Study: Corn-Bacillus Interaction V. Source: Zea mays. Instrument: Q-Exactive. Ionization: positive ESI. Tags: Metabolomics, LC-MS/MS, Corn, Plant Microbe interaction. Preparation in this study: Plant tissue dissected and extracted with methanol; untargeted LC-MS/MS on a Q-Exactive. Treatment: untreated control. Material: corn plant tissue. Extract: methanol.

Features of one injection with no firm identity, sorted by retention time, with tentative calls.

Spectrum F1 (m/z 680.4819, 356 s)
251.1390|75, 269.1493|67, 311.1594|84, 327.0778|156 "C18H16O4P+", 363.2640|83 "C19H40O4P+", 381.2753|63, 383.1410|353 "C22H24O4P+", 384.1442|99, 423.2854|81, 439.2032|639 "C26H32O4P+", 440.2065|196, 477.3194|69, 495.2659|1000 "C30H40O4P+", 496.2690|375, 497.2712|54, 551.3284|502 "C34H48O4P+", 552.3316|208, 607.3912|499 "C38H56O4P+", 608.3944|254, 637.4789|63 "C41H66O3P+", 663.4539|276 "C42H64O4P+", 664.4570|173
Result: Likely Tris(2,4-di-tert-butylphenyl)phosphate, CC(C)(C)c1ccc(OP(=O)(Oc2ccc(C(C)(C)C)cc2C(C)(C)C)Oc2ccc(C(C)(C)C)cc2C(C)(C)C)c(C(C)(C)C)c1 (C42H63O4P, [M+NH4]+). Likely class: Organic phosphoric acids and derivatives. (p = 0.84).
Chance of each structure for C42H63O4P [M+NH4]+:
0.84 Tris(2,4-di-tert-butylphenyl)phosphate, CC(C)(C)c1ccc(OP(=O)(Oc2ccc(C(C)(C)C)cc2C(C)(C)C)Oc2ccc(C(C)(C)C)cc2C(C)(C)C)c(C(C)(C)C)c1
0.16 none of these

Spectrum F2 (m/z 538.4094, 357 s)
81.0709|65 "C6H9+", 85.1014|123 "C6H13+", 89.0606|73, 103.0754|67 "C5H11O2+", 107.0494|63 "C7H7O+", 121.1013|94 "C9H13+", 145.1014|120 "C11H13+", 162.1278|82 "C11H16N+", 163.1119|140 "C11H15O+", 181.1227|106 "C11H17O2+", 190.1227|253 "C12H16NO+", 191.1093|83, 208.1335|163 "C12H18NO2+", 209.1175|141 "C12H17O3+", 236.1282|1000 "C13H18NO3+", 237.1314|154, 254.1386|783 "C13H20NO4+", 255.1419|151, 281.2998|72, 282.2834|257, 283.2843|85, 447.3560|65
Result: Ion formula probably C31H56NO6+. A better scan would help confirm this. (p = 0.82)

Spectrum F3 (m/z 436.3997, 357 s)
83.0857|41 "C6H11+", 85.1013|375 "C6H13+", 86.1054|30, 89.0598|1000, 90.0632|44, 97.1012|67 "C7H13+", 99.1168|51 "C7H15+", 107.0702|71 "C4H11O3+", 111.1168|40 "C8H15+", 113.1338|31, 117.0910|123 "C6H13O2+", 133.0860|482, 134.0895|39, 151.0966|63 "C6H15O4+", 169.1973|26, 177.1122|119, 195.1227|376 "C8H19O5+", 196.1265|37, 227.2370|67 "C15H31O+", 285.2787|52, 419.3733|352 "C24H51O5+", 420.3776|127
Result: [M+NH4]+ of C24H50O5; probably 2-[2-[2-(2-hexadecoxyethoxy)ethoxy]ethoxy]ethanol, CCCCCCCCCCCCCCCCOCCOCCOCCOCCO or a near isomer. Likely class: Organooxygen compounds. (p = 0.71).
Chance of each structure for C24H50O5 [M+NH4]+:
0.71 2-[2-[2-(2-hexadecoxyethoxy)ethoxy]ethoxy]ethanol, CCCCCCCCCCCCCCCCOCCOCCOCCOCCO
0.29 none of these

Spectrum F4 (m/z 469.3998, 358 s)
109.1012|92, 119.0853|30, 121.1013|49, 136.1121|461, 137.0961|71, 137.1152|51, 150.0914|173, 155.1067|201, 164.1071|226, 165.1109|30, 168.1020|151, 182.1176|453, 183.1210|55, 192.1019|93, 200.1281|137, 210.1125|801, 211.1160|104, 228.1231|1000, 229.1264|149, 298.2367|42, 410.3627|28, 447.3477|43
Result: Ranked ion formulas (unconfirmed): C27H53N2O4+, score 0.43. Low-mass fragments fit 136.1121 C9H14N+, 109.1012 C8H13+.

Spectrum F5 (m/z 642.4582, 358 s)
93.0708|38, 107.0866|48 "C8H11+", 121.1026|50, 175.1141|35, 189.1302|55, 217.1224|98 "C14H17O2+", 223.0996|57, 235.1328|602 "C14H19O3+", 236.1360|103, 245.1205|43, 251.0916|61 "C13H15O5+", 263.1274|384 "C15H19O4+", 264.1303|72, 280.1588|61, 281.1377|1000 "C15H21O5+", 282.1410|189, 298.1650|68 "C15H24NO5+", 299.1534|74, 410.2927|60 "C23H40NO5+", 447.3539|50, 582.4493|47, 583.4500|44
Result: Ion formula probably C35H64NO9+. Another ion of the same compound would help confirm this. (p = 0.61)

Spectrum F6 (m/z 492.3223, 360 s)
85.1021|46 "C6H13+", 89.0599|89, 251.0468|426 "C12H12O4P+", 252.0500|77, 307.0770|27, 307.1088|559 "C16H20O4P+", 308.1125|132, 362.2328|76, 363.1294|43, 363.1724|1000 "C20H28O4P+", 364.1756|281, 419.2347|439 "C24H36O4P+", 420.2385|150, 447.3549|34, 475.2966|150 "C28H44O4P+", 476.3107|47
Result: Tentatively bis(2,4-ditert-butylphenyl) hydrogen phosphate, CC(C)(C)c1ccc(OP(=O)(O)Oc2ccc(C(C)(C)C)cc2C(C)(C)C)c(C(C)(C)C)c1 (C28H43O4P, [M+NH4]+). Likely class: Organic phosphoric acids and derivatives. (p = 0.63).
Chance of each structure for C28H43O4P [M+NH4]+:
0.63 bis(2,4-ditert-butylphenyl) hydrogen phosphate, CC(C)(C)c1ccc(OP(=O)(O)Oc2ccc(C(C)(C)C)cc2C(C)(C)C)c(C(C)(C)C)c1
0.04 bis(2,6-ditert-butylphenyl) hydrogen phosphate, CC(C)(C)c1cccc(C(C)(C)C)c1OP(=O)(O)Oc1c(C(C)(C)C)cccc1C(C)(C)C
0.03 bis(3,5-ditert-butylphenyl) hydrogen phosphate, CC(C)(C)c1cc(OP(=O)(O)Oc2cc(C(C)(C)C)cc(C(C)(C)C)c2)cc(C(C)(C)C)c1
0.30 none of these

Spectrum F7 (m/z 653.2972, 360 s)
247.1365|334 "C18H17N+•", 255.0759|155 "C14H11N2O3+", 269.0928|175 "C15H13N2O3+", 274.1436|606 "C16H20NO3+", 278.1377|166, 292.1540|550 "C16H22NO4+", 297.0863|185 "C16H13N2O4+", 311.2938|493, 315.0970|476 "C16H15N2O5+", 343.0945|144, 375.1189|857 "C18H19N2O7+", 376.1216|175, 465.2298|339, 503.2445|441, 504.2459|150, 535.2706|569, 536.2753|236, 579.2607|924 "C34H35N4O5+", 580.2650|445, 594.2823|163, 621.2703|222 "C36H37N4O6+", 653.2973|1000 "C37H41N4O7+ (precursor)"
Result: Ion formula probably C37H41N4O7+. (p = 0.72)

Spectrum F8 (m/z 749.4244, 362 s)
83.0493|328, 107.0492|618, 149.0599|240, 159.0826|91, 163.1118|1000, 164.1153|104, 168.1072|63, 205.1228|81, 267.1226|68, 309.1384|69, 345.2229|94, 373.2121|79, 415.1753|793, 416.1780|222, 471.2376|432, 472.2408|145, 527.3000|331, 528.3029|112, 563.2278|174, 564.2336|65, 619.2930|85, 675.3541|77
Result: No confident match or formula.

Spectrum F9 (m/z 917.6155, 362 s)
83.0494|253 "C5H7O+", 89.0606|86, 102.0677|99, 107.0504|440, 117.0909|137 "C6H13O2+", 149.0618|183, 163.1118|707 "C11H15O+", 219.1747|260 "C15H23O+", 259.1693|148 "C17H23O2+", 415.1752|1000 "C23H27O7+", 416.1781|275, 471.2376|707 "C27H35O7+", 472.2414|201, 527.3003|553 "C31H43O7+", 528.3035|215, 563.2284|235 "C32H35O9+", 564.2299|116, 581.2401|143 "C32H37O10+", 593.2720|104 "C34H41O9+", 619.2913|148 "C36H43O9+", 675.3653|92, 731.4105|106
Result: Ion formula probably C56H85O10+. A better scan would help confirm this. (p = 0.75).
Chance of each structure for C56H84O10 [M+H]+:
0.23 CC(C)(C)c1cc(CCC(=O)OCC(CO)(COC(=O)CCc2cc(C(C)(C)C)c(O)c(C(C)(C)C)c2)COC(=O)CCc2cc(C(C)(C)C)c(O)c(C(C)(C)C)c2)cc(C(C)(C)C)c1O
0.77 none of these

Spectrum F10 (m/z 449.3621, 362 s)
81.0700|308 "C6H9+", 83.0856|476 "C6H11+", 85.1014|725 "C6H13+", 95.0865|441 "C7H11+", 97.1012|444 "C7H13+", 99.0441|271 "C5H7O2+", 103.0764|240 "C5H11O2+", 109.1014|341 "C8H13+", 111.1182|193, 113.0610|228, 121.1026|232, 123.1183|208, 125.0601|334 "C7H9O2+", 163.0756|318 "C10H11O2+", 169.0282|244, 299.2995|222, 403.3572|1000 "C27H47O2+", 404.3594|299, 431.3520|511 "C28H47O3+", 432.3635|197, 447.3553|193, 449.3622|518
Result: Ion formula C28H49O4+; adduct and structure open. A better scan would help confirm this. (p = 0.91)

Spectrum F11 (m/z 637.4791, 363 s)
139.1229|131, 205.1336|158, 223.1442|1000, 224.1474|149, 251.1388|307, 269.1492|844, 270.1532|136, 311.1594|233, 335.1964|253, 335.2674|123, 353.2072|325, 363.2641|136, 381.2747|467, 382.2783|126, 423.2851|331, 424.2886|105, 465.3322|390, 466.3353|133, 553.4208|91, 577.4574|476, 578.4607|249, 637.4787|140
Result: Precursor loses C2H4O2 to 577.4574. Low-mass fragments fit 139.1229 C8H15N2+.

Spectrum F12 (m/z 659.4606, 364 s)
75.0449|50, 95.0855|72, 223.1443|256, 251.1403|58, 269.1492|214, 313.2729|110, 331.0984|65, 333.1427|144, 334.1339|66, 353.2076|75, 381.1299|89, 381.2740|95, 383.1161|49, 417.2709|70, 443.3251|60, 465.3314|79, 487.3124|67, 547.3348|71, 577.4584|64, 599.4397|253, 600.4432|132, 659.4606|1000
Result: Precursor loses C2H4O2 to 599.4397. Low-mass fragments fit 95.0855 C7H11+, 75.0449 C3H7O2+.

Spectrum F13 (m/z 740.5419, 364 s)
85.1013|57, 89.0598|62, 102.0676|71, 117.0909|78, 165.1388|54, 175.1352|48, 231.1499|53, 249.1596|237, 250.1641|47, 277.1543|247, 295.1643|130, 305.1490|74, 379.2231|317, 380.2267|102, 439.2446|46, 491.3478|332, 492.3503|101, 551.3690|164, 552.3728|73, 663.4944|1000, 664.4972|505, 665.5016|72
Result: Low-mass fragments fit 165.1388 C10H17N2+, 89.0598 C4H9O2+, 85.1013 C6H13+.

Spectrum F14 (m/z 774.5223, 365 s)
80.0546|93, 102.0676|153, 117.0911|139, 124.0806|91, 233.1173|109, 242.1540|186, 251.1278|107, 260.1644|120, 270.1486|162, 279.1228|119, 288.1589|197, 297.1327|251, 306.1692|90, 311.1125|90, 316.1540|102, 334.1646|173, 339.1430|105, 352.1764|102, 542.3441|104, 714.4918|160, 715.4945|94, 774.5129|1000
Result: Not annotated.

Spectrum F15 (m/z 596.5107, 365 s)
83.0856|147 "C6H11+", 85.1013|838 "C6H13+", 87.0805|537 "C5H11O+", 89.0597|114, 97.1012|290 "C7H13+", 99.1170|167 "C7H15+", 103.0754|716 "C5H11O2+", 111.1182|230, 113.1324|110 "C8H17+", 117.0910|277 "C6H13O2+", 169.1951|106 "C12H25+", 175.1333|115 "C9H19O3+", 208.1333|128 "C12H18NO2+", 213.2212|188 "C14H29O+", 239.0954|121, 271.2629|1000 "C17H35O2+", 272.2663|227, 306.2427|137 "C19H32NO2+", 329.3049|429, 330.3079|112, 352.2486|115, 447.3467|248
Result: Ion C32H70NO8+, likely [M+NH4]+ of C32H66O8; structure open. Likely class: Organooxygen compounds. (p = 0.87)

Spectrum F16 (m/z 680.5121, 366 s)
137.0598|190 "C8H9O2+", 151.0391|168 "C8H7O3+", 223.1447|87, 232.1332|91 "C14H18NO2+", 242.1174|95 "C15H16NO2+", 244.1328|98 "C15H18NO2+", 260.1281|209 "C15H18NO3+", 277.1794|215 "C17H25O3+", 278.1383|120 "C15H20NO4+", 288.1226|714 "C16H18NO4+", 289.1261|87, 295.1899|78 "C17H27O4+", 306.1330|1000 "C16H20NO5+", 307.1363|128, 324.1439|77 "C16H22NO6+", 337.2735|117 "C21H37O3+", 362.1965|242 "C20H28NO5+", 380.2071|79 "C20H30NO6+", 465.3331|74, 577.4583|135, 613.4467|197 "C38H61O6+", 614.4481|106
Result: Ion formula probably C39H70NO8+. A better scan would help confirm this. (p = 0.70)

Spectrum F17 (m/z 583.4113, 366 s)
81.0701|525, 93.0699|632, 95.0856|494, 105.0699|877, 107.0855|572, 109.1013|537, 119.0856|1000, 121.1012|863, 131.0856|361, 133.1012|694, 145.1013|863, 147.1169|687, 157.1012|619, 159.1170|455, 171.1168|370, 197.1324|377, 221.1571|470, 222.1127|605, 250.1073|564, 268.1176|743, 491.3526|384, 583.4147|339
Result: Ranked ion formulas (unconfirmed): C35H55N2O5+, score 0.19. Low-mass fragments fit 171.1168 C13H15+, 159.1170 C12H15+, 157.1012 C12H13+, 147.1169 C11H15+, 145.1013 C11H13+, 133.1012 C10H13+, 131.0856 C10H11+, 121.1012 C9H13+, 119.0856 C9H11+, 109.1013 C8H13+, 107.0855 C8H11+, 105.0699 C8H9+, 95.0856 C7H11+, 93.0699 C7H9+, 81.0701 C6H9+.

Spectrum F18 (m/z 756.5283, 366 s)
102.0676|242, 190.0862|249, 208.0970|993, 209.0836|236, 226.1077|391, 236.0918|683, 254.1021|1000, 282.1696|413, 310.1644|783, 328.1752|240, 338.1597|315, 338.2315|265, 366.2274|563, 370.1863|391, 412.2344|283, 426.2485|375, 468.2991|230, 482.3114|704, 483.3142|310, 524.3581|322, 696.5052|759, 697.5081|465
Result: Ranked ion formulas (unconfirmed): C41H74NO11+, score 0.31. Precursor loses C2H4O2 to 696.5052.

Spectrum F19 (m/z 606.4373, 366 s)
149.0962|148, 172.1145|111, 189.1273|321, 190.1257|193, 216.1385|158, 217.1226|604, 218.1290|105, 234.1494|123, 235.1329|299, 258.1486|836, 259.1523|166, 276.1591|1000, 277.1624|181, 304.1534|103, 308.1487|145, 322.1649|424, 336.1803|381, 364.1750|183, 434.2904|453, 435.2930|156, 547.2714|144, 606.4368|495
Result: No annotation.

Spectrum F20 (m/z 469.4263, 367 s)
81.0700|210 "C6H9+", 83.0857|365 "C6H11+", 85.1013|207 "C6H13+", 93.0700|77 "C7H9+", 95.0855|290 "C7H11+", 97.0651|76 "C6H9O+", 97.1013|323 "C7H13+", 107.0868|97, 109.1013|185 "C8H13+", 111.1169|139 "C8H15+", 121.1012|139 "C9H13+", 123.1168|118 "C9H15+", 125.0979|87, 135.1167|146 "C10H15+", 149.1325|88 "C11H17+", 210.1126|120, 228.1233|127, 377.3780|165 "C26H49O+", 447.3471|114, 451.4146|212 "C29H55O3+", 452.4205|94, 469.4252|1000 "C29H57O4+ (precursor)"
Result: A weak lead: MG 26:1, C29H56O4, [M+H]+. (p = 0.52)

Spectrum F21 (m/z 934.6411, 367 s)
83.0493|220 "C5H7O+", 107.0492|219 "C7H7O+ hydroxybenzyl", 149.0599|179 "C9H9O2+", 163.1119|485 "C11H15O+", 219.1746|432 "C15H23O+ (*Cc1cc(C(C)(C)C)c(O)c(C(C)(C)C)c1)", 415.1754|1000 "C23H27O7+", 416.1790|262, 459.2487|110 "C22H37NO9+•", 471.2379|718 "C27H35O7+", 472.2412|200, 527.3007|687 "C31H43O7+", 528.3038|248, 563.2281|226, 564.2305|81, 581.2385|179 "C32H37O10+", 583.3621|79 "C35H51O7+", 619.2905|148, 637.3010|128 "C36H45O10+", 675.3537|154, 676.3569|76, 731.4155|140, 732.4173|77
Result: Likely CC(C)(C)c1cc(CCC(=O)OCC(CO)(COC(=O)CCc2cc(C(C)(C)C)c(O)c(C(C)(C)C)c2)COC(=O)CCc2cc(C(C)(C)C)c(O)c(C(C)(C)C)c2)cc(C(C)(C)C)c1O (C56H84O10, [M+NH4]+). (p = 0.75).
Chance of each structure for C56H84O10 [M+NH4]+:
0.75 CC(C)(C)c1cc(CCC(=O)OCC(CO)(COC(=O)CCc2cc(C(C)(C)C)c(O)c(C(C)(C)C)c2)COC(=O)CCc2cc(C(C)(C)C)c(O)c(C(C)(C)C)c2)cc(C(C)(C)C)c1O
0.25 none of these

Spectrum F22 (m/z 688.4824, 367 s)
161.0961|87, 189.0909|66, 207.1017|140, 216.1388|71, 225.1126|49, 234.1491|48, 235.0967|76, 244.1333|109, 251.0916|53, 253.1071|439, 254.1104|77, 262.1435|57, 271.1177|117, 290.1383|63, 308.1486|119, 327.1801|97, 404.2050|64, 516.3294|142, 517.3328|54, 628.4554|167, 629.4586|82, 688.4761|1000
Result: Ranked ion formulas (unconfirmed): C40H66NO8+, score 0.11.
